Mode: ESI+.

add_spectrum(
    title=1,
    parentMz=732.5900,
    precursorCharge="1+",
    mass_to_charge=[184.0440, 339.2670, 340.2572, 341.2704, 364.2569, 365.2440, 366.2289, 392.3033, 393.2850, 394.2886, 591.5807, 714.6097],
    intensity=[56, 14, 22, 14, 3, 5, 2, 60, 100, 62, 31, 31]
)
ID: Ion formula probably C41H83NO7P+. This scan alone may not settle the call. Estimated probability 0.76. Retention 53.3 min.
Peaks:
  m/z 340.2572 C16H39NO4P+

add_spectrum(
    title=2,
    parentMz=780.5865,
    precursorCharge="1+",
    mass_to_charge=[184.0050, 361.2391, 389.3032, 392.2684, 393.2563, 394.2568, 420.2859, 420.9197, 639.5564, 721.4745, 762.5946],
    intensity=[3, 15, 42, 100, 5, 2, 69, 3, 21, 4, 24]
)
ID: Ion formula probably C45H83NO7P+. Class: Glycerophospholipids. This scan alone may not settle the call. Estimated probability 0.85. Retention 53.4 min.
Peaks:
  m/z 389.3032 C25H41O3+

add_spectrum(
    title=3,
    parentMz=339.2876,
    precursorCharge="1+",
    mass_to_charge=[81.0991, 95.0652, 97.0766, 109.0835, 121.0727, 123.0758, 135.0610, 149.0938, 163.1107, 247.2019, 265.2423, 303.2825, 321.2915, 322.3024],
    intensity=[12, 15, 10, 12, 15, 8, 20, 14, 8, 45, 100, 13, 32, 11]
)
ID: Composition C21H39O3+; not identified further. This scan alone may not settle the call. Much of the strong signal is not assigned to this ion. Retention 53.5 min.

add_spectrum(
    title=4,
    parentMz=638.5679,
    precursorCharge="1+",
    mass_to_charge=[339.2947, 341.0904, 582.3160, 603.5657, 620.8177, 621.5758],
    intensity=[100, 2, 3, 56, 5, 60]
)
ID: Composition C39H76NO5+; not identified further. This scan alone may not settle the call. Much of the strong signal is not assigned to this ion. Retention 53.6 min.

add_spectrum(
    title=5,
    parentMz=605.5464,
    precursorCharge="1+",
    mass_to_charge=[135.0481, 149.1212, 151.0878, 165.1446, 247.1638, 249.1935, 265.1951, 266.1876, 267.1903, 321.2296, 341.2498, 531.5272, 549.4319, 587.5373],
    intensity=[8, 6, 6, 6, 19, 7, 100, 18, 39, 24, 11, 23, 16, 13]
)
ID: Composition C39H73O4+; not identified further. This scan alone may not settle the call. Retention 53.6 min.

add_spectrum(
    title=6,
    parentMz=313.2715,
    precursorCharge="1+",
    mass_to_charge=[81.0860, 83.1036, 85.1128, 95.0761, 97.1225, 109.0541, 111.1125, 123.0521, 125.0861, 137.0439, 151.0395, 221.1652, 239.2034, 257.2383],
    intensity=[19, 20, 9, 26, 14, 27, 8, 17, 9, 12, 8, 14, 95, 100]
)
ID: Ion formula probably C19H37O3+. This scan alone may not settle the call. Much of the strong signal is not assigned to this ion. Retention 53.6 min.

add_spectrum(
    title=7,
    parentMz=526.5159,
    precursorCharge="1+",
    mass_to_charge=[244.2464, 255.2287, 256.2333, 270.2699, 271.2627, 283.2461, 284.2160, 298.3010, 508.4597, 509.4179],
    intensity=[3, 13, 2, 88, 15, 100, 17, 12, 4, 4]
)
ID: Composition C33H68NO3+; not identified further. This scan alone may not settle the call. Estimated probability 0.94. Retention 53.7 min.
Peaks:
  m/z 255.2287 C16H31O2+
  m/z 271.2627 C17H35O2+

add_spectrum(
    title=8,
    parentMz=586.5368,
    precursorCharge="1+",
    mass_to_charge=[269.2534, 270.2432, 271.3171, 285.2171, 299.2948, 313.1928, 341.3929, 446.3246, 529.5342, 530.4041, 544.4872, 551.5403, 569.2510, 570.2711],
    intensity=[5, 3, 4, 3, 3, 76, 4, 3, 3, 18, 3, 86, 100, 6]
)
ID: Ion formula probably C35H72NO5+. This scan alone may not settle the call. Much of the strong signal is not assigned to this ion. Retention 53.7 min.

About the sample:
Source: Homo sapiens
Acquired on: LTQ Orbitrap Velos
Preparation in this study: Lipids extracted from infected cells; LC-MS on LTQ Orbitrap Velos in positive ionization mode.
Time: 12 h post-infection
Strain: 2B4
Treatment: mock infection
Method: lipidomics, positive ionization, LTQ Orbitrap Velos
Material: cells
Dose: MOI 5
Project: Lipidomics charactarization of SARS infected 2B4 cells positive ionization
